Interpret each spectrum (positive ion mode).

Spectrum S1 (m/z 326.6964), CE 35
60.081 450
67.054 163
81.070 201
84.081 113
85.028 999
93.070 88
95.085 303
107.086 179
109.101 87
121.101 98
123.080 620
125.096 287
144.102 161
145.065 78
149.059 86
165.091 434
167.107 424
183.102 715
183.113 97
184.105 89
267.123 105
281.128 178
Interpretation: By mass alone: 125.096 C8H13O+, 123.080 C8H11O+, 121.101 C9H13+, 109.101 C8H13+, 107.086 C8H11+, 95.085 C7H11+, 93.070 C7H9+, 85.028 C4H5O2+, 84.081 C5H10N+, 81.070 C6H9+, 67.054 C5H7+, 60.081 C3H10N+. Commonly read as 85.028 (the acylcarnitine marker), though other structures fit. No confident formula. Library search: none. Retention 400 s.

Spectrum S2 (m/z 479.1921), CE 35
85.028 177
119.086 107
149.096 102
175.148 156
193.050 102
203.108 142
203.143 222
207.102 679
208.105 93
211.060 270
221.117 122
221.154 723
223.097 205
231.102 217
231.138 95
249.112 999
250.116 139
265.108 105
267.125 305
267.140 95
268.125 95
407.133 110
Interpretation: By mass alone: 149.096 C10H13O+, 119.086 C9H11+, 85.028 C4H5O2+. Formula candidates: C25H27N4O6+ (92% of fragment height). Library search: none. Retention 401 s.

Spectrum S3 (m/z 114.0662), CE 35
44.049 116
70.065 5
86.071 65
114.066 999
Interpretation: Likely formula C4H7N3O ([M+H]+, ion C4H8N3O+). Retention 403 s.
Annotated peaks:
114.066: precursor
86.071: C3H8N3+ loss of CO
44.049: C2H6N+ loss of C2H2N2O
Candidates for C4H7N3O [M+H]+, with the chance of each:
Creatinine, CN1CC(=O)NC1=N, p=0.36
something else, p=0.64

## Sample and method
Acquired on: Thermo Orbitrap Exploris 480
Sample: run type: pooled QC; material: Urine; chromatography: Reversed phase; ACQUITY UPLC HSS C18 (100 x 2.1mm,1.8um)
Dataset: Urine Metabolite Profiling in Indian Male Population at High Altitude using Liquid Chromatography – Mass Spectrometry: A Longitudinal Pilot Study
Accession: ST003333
